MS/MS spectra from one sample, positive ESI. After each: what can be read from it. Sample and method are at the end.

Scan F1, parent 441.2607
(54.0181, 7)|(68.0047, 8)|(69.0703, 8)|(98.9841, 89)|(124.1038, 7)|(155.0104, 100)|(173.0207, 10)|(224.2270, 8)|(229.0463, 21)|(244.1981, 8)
A weak lead: LPG O-14:1, C20H41O8P, [M+H]+. Elutes at 554 s.

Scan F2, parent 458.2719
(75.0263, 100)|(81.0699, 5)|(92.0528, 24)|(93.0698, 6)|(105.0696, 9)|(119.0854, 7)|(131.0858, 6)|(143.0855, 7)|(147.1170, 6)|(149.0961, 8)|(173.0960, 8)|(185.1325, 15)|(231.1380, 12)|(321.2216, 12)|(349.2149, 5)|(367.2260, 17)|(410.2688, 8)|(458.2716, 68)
Candidate ion formulas, none certain: C27H40NO3S+ 0.81. If right, neutral C27H39NO3S, [M+H]+. By mass alone: 149.0961 C10H13O+, 143.0855 C11H11+, 105.0696 C8H9+. Elutes at 370 s.

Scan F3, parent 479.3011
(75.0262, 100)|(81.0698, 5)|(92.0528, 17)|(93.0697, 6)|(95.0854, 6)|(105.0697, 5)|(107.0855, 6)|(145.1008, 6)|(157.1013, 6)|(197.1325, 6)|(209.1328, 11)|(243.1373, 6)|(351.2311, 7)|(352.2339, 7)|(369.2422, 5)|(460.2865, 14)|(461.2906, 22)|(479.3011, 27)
Ion C27H44NO4S+, likely [M+H]+ of C27H43NO4S; structure open. The selected precursor is its M+1 isotope peak. Elutes at 355 s.

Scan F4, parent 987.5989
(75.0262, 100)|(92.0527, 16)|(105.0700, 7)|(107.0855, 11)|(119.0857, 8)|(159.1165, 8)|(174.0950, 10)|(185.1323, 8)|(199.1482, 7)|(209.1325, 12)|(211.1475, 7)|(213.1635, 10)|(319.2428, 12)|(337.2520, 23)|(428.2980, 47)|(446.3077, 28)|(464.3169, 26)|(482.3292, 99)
By mass alone: 159.1165 C12H15+, 119.0857 C9H11+, 107.0855 C8H11+. Elutes at 376 s.

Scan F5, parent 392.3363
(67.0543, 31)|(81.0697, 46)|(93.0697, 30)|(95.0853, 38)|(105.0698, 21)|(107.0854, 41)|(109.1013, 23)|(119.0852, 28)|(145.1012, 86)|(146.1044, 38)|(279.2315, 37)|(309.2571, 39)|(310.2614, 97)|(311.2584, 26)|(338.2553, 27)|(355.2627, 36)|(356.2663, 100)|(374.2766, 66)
By mass alone: 145.1012 C11H13+, 107.0854 C8H11+, 81.0697 C6H9+. Elutes at 390 s.

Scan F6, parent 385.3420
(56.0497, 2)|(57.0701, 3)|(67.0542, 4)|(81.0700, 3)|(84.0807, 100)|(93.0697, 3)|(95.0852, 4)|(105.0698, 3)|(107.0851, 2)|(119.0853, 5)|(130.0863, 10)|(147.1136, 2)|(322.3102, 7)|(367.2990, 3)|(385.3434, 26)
Ion C22H45N2O3+, likely [M+H]+ of C22H44N2O3; structure open. Elutes at 426 s.
Chance of each structure for C22H44N2O3 [M+H]+: 2-amino-6-(hexadecanoylamino)hexanoic acid, CCCCCCCCCCCCCCCC(=O)NCCCCC(N)C(=O)O 18%; Lys-C16:0, CCCCCCCCCCCCCCCC(=O)NC(CCCCN)C(=O)O 12%; other 70%

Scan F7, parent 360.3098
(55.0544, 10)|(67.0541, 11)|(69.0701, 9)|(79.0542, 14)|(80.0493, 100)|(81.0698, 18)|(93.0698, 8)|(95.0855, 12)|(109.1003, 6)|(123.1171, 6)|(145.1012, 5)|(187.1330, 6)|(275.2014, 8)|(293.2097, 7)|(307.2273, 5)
Tentative composition C20H42NO4+. This scan alone may not settle the call. Elutes at 390 s.

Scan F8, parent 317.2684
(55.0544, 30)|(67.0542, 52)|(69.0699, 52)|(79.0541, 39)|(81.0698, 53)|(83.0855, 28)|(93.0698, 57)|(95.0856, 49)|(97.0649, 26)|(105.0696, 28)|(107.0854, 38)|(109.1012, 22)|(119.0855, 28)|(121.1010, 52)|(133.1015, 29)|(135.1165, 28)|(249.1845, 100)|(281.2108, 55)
Ion formula C18H37O4+; adduct and structure open. Elutes at 373 s.

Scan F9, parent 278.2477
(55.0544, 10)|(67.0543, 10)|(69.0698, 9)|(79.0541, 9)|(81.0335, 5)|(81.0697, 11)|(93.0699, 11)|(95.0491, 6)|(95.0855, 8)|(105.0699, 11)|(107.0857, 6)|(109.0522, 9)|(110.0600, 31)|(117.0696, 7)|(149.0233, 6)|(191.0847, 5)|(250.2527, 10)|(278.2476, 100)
Tentative composition C18H32NO+. Elutes at 494 s.

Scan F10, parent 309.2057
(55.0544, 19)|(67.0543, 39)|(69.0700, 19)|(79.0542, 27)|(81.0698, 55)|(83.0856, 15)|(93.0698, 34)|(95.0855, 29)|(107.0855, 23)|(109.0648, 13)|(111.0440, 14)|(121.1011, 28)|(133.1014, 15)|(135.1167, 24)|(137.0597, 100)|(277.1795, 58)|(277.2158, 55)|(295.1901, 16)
Ion C18H29O4+, likely [M+H]+ of C18H28O4; structure open. Elutes at 413 s.

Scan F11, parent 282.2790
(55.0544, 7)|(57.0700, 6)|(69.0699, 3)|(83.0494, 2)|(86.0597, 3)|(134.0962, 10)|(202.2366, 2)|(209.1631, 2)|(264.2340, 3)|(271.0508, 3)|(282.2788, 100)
Ion formula C18H36NO+; adduct and structure open. Possibly formed in the source. Elutes at 488 s.

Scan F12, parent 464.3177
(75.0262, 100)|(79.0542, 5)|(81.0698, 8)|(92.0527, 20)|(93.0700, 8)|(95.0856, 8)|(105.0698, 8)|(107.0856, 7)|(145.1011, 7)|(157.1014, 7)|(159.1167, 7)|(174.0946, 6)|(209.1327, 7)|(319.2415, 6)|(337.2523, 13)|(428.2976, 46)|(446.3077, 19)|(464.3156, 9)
Tentative composition C27H46NO3S+. Class: Steroids and steroid derivatives. Elutes at 346 s.

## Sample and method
Source: Mus musculus
MS platform: Q Exactive
Sample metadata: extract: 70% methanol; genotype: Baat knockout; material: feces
Data set: BAAT knockout mouse metabolome
Keywords: Mouse, bile acid, BAAT
MassIVE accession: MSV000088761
